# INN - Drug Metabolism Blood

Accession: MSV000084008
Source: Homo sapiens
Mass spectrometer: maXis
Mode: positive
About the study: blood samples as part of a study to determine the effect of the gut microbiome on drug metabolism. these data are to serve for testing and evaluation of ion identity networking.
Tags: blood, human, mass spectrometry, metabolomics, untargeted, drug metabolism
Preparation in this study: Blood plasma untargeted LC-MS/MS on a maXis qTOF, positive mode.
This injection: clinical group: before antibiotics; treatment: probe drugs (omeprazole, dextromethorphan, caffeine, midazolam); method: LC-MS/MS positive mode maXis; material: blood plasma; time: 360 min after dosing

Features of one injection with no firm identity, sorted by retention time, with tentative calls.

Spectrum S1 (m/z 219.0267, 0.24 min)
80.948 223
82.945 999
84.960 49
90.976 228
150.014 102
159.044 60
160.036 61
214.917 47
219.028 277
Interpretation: Reads as inorganic or metal-containing ion. A better scan would help confirm this.

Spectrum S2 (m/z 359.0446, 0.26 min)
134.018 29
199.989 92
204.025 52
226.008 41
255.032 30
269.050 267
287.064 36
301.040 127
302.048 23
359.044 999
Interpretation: Ranked ion formulas (unconfirmed): C13H13FN2O7P+ 0.29. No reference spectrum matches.

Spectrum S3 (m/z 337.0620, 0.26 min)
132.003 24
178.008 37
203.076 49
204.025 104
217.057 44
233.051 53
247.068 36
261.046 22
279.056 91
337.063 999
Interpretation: Ranked ion formulas (unconfirmed): C9H13N4O10+ 0.18; C13H13N4O5S+ 0.10. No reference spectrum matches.

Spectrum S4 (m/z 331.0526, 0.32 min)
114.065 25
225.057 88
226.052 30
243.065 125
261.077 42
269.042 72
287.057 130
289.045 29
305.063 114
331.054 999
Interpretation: Ion formula probably C10H16KN2O8+. This ion alone may not settle the call.

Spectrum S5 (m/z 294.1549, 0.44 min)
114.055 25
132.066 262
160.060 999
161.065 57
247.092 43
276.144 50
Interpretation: Likely formula C12H23NO7 ([M+H]+, ion C12H24NO7+). Class: Carboxylic acids and derivatives.
Fragment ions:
  132.066: C5H10NO3+
  160.060: C6H10NO4+
  276.144: C12H22NO6+

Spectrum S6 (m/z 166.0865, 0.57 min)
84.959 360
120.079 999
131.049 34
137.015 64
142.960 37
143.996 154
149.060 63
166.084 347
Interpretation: Composition C9H12NO2+; not identified further. A better scan would help confirm this.
Structure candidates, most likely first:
  Cinnamic acid, O=C(O)C=Cc1ccccc1 as [M+NH4]+, p=29%
  Phenylalanine, NC(Cc1ccccc1)C(=O)O as [M+H]+, p=8%
  none of these, p=63%
Fragment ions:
  120.079: C8H10N+
  149.060: C9H9O2+

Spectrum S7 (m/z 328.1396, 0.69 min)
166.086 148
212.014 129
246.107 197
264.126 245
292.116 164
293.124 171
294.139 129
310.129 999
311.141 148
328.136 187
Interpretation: Likely formula C15H21NO7 ([M+H]+, ion C15H22NO7+).
Structure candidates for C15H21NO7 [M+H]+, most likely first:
  O=CC(NC(Cc1ccccc1)C(=O)O)C(O)C(O)C(O)CO, p=16%
  none of these, p=84%
Fragment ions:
  166.086: C9H12NO2+
  264.126: C14H18NO4+
  292.116: C15H18NO5+
  310.129: C15H20NO6+
  328.136: precursor

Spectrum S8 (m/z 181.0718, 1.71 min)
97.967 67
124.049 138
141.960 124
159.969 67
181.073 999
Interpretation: Composition C7H9N4O2+; not identified further. A better scan would help confirm this.
